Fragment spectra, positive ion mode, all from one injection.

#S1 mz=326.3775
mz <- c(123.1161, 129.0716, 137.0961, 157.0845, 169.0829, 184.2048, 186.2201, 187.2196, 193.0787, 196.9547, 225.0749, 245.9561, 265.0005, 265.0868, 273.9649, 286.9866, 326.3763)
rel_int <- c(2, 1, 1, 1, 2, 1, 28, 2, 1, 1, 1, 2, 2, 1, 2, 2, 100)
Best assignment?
[M]+ of C22H48N; probably Didecyl-dimethylammonium, CCCCCCCCCC[N+](C)(C)CCCCCCCCCC or a near isomer. Likely class: Organonitrogen compounds. Retention 736 s.
Assigned peaks: 184.2048 C12H26N+ | 186.2201 C12H28N+ | 326.3763 precursor
Candidates for C22H48N [M]+, with the chance of each: 34% Didecyl-dimethylammonium, CCCCCCCCCC[N+](C)(C)CCCCCCCCCC | 66% other

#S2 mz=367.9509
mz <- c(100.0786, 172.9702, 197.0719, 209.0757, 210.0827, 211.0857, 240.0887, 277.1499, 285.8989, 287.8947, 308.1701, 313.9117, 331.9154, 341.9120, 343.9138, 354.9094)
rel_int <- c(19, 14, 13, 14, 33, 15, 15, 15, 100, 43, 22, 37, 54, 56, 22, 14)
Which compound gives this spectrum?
Likely inorganic or metal-containing ion. Retention 689 s.

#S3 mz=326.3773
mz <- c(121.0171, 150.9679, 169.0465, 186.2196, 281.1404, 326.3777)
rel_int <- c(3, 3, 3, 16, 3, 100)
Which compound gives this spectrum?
The ion is C22H48N+. A better scan would help confirm this. Retention 718 s.

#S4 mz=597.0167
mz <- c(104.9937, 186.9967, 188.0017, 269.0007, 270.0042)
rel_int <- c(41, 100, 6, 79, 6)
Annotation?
Probably not a sample metabolite as such: salt cluster ion, C14H21O14Na8+. A better scan would help confirm this. Retention 765 s.

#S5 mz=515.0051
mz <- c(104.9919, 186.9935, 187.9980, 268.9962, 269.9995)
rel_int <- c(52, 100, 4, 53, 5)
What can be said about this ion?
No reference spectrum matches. Ranked ion formulas (unconfirmed): C18H15N2O12S2+ 0.19. Retention 761 s.

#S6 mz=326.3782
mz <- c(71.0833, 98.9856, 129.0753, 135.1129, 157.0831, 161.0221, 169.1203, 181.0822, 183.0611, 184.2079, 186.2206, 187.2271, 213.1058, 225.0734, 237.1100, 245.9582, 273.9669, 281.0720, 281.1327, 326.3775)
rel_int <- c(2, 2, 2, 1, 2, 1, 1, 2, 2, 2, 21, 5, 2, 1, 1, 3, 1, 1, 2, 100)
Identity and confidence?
Tentatively Didecyl-dimethylammonium, CCCCCCCCCC[N+](C)(C)CCCCCCCCCC or a related isomer (C22H48N, [M]+). Likely class: Organonitrogen compounds. A better scan would help confirm this. Retention 699 s.
Assigned peaks: 186.2206 C12H28N+ | 326.3775 precursor
Candidates for C22H48N [M]+, with the chance of each: 27% Didecyl-dimethylammonium, CCCCCCCCCC[N+](C)(C)CCCCCCCCCC | 73% other

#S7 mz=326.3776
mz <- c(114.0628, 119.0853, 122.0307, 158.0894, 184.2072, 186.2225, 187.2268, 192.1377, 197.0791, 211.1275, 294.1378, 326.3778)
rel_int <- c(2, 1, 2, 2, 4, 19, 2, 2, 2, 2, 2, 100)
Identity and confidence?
Tentatively Didecyl-dimethylammonium, CCCCCCCCCC[N+](C)(C)CCCCCCCCCC or a related isomer (C22H48N, [M]+). Likely class: Organonitrogen compounds. Retention 680 s.
Assigned peaks: 184.2072 C12H26N+ | 186.2225 C12H28N+ | 326.3778 precursor
Candidates for C22H48N [M]+, with the chance of each: 55% Didecyl-dimethylammonium, CCCCCCCCCC[N+](C)(C)CCCCCCCCCC | 4% decyl-dimethyl-(8-methylnonyl)azanium, CCCCCCCCCC[N+](C)(C)CCCCCCCC(C)C | 41% other

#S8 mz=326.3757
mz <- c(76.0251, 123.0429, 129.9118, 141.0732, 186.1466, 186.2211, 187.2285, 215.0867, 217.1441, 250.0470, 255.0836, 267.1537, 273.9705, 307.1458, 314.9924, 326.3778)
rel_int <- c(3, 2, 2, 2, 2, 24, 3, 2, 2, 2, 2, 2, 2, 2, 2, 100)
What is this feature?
Tentatively Didecyl-dimethylammonium, CCCCCCCCCC[N+](C)(C)CCCCCCCCCC or a related isomer (C22H48N, [M]+). Retention 682 s.
Assigned peaks: 186.2211 C12H28N+ | 326.3778 precursor
Candidates for C22H48N [M]+, with the chance of each: 34% Didecyl-dimethylammonium, CCCCCCCCCC[N+](C)(C)CCCCCCCCCC | 66% other

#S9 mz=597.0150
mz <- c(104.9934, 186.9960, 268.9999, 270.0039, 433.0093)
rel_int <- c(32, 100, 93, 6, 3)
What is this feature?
Probably not a sample metabolite as such: salt cluster ion, C14H21O14Na8+. Retention 764 s.

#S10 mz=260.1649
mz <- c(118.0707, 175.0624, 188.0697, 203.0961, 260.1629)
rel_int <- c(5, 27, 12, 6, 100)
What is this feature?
[M+H]+ of C16H21NO2, probably 2-heptyl-3-hydroxy-4(1H)-Quinolone, CCCCCCCc1nc2ccccc2c(O)c1O. Likely class: Quinolines and derivatives. Retention 714 s.
Assigned peaks: 188.0697 C11H10NO2+ | 260.1629 precursor
Candidates for C16H21NO2 [M+H]+, with the chance of each: 77% 2-heptyl-3-hydroxy-4(1H)-Quinolone, CCCCCCCc1nc2ccccc2c(O)c1O | 23% other

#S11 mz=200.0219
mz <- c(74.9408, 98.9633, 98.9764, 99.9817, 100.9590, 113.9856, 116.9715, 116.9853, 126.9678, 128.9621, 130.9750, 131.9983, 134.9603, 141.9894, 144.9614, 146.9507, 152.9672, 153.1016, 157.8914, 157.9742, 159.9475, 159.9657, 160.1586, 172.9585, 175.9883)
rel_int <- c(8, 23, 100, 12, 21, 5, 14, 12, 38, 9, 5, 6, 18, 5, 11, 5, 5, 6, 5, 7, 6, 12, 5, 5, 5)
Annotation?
Likely inorganic or metal-containing ion. Retention 799 s.

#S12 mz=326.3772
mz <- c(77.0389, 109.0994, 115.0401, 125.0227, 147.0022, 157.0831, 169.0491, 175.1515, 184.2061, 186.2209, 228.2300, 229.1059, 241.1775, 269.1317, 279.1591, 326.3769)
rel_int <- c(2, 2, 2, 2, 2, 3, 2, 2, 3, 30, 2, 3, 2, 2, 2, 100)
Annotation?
[M]+ of C22H48N; probably Didecyl-dimethylammonium, CCCCCCCCCC[N+](C)(C)CCCCCCCCCC or a near isomer. Likely class: Organonitrogen compounds. Retention 715 s.
Assigned peaks: 184.2061 C12H26N+ | 186.2209 C12H28N+ | 326.3769 precursor
Candidates for C22H48N [M]+, with the chance of each: 34% Didecyl-dimethylammonium, CCCCCCCCCC[N+](C)(C)CCCCCCCCCC | 66% other

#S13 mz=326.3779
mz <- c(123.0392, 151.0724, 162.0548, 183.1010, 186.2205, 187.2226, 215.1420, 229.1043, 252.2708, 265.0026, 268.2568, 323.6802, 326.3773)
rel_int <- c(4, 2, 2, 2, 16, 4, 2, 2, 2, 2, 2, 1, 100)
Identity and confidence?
Tentatively Didecyl-dimethylammonium, CCCCCCCCCC[N+](C)(C)CCCCCCCCCC or a related isomer (C22H48N, [M]+). Retention 700 s.

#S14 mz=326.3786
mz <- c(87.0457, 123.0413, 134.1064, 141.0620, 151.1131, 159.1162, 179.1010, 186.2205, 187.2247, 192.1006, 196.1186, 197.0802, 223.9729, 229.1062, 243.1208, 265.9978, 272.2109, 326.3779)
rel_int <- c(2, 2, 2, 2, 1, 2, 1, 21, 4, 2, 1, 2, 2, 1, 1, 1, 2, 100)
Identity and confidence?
Tentatively Didecyl-dimethylammonium, CCCCCCCCCC[N+](C)(C)CCCCCCCCCC or a related isomer (C22H48N, [M]+). Likely class: Organonitrogen compounds. Retention 679 s.
Assigned peaks: 186.2205 C12H28N+ | 326.3779 precursor
Candidates for C22H48N [M]+, with the chance of each: 34% Didecyl-dimethylammonium, CCCCCCCCCC[N+](C)(C)CCCCCCCCCC | 66% other

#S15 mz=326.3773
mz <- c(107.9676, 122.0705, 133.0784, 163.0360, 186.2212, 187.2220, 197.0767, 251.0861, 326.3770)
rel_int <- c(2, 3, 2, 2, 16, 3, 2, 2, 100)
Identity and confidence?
Tentatively Didecyl-dimethylammonium, CCCCCCCCCC[N+](C)(C)CCCCCCCCCC or a related isomer (C22H48N, [M]+). Likely class: Organonitrogen compounds. Retention 716 s.
Assigned peaks: 186.2212 C12H28N+ | 326.3770 precursor
Candidates for C22H48N [M]+, with the chance of each: 62% Didecyl-dimethylammonium, CCCCCCCCCC[N+](C)(C)CCCCCCCCCC | 38% other

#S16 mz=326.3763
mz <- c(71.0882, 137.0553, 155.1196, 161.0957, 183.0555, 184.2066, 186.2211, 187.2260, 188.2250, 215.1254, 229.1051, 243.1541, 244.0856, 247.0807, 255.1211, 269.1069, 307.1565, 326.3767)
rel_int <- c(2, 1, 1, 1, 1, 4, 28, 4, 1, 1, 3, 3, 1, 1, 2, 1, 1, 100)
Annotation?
Tentatively Didecyl-dimethylammonium, CCCCCCCCCC[N+](C)(C)CCCCCCCCCC or a related isomer (C22H48N, [M]+). Likely class: Organonitrogen compounds. A better scan would help confirm this. Retention 751 s.
Assigned peaks: 184.2066 C12H26N+ | 186.2211 C12H28N+ | 326.3767 precursor
Candidates for C22H48N [M]+, with the chance of each: 38% Didecyl-dimethylammonium, CCCCCCCCCC[N+](C)(C)CCCCCCCCCC | 62% other

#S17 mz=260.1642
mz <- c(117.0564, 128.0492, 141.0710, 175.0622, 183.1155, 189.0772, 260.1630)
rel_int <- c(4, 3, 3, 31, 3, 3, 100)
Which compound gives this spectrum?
[M+H]+ of C16H21NO2, probably 2-heptyl-3-hydroxy-4(1H)-Quinolone, CCCCCCCc1nc2ccccc2c(O)c1O. Likely class: Quinolines and derivatives. Retention 775 s.
Assigned peaks: 128.0492 C9H6N+ | 141.0710 C11H9+ | 183.1155 C14H15+ | 260.1630 precursor
Candidates for C16H21NO2 [M+H]+, with the chance of each: 71% 2-heptyl-3-hydroxy-4(1H)-Quinolone, CCCCCCCc1nc2ccccc2c(O)c1O | 29% other

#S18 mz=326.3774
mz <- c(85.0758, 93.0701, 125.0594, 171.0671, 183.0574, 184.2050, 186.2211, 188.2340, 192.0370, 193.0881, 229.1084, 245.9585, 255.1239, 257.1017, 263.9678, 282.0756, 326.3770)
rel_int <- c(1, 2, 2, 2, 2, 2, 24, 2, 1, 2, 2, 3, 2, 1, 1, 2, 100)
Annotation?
[M]+ of C22H48N; probably Didecyl-dimethylammonium, CCCCCCCCCC[N+](C)(C)CCCCCCCCCC or a near isomer. Likely class: Organonitrogen compounds. Retention 735 s.
Assigned peaks: 184.2050 C12H26N+ | 186.2211 C12H28N+ | 326.3770 precursor
Candidates for C22H48N [M]+, with the chance of each: 34% Didecyl-dimethylammonium, CCCCCCCCCC[N+](C)(C)CCCCCCCCCC | 66% other

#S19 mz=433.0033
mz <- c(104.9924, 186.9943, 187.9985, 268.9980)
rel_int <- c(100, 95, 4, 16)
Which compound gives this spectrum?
Probably not a sample metabolite as such: salt cluster ion, C10H15O10Na6+. Retention 762 s.

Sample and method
Acquired on: impact
This injection: setting: static 24-well plate, 37 C; medium: SCFM3 artificial sputum medium; time: 72 h; run type: medium control
Title: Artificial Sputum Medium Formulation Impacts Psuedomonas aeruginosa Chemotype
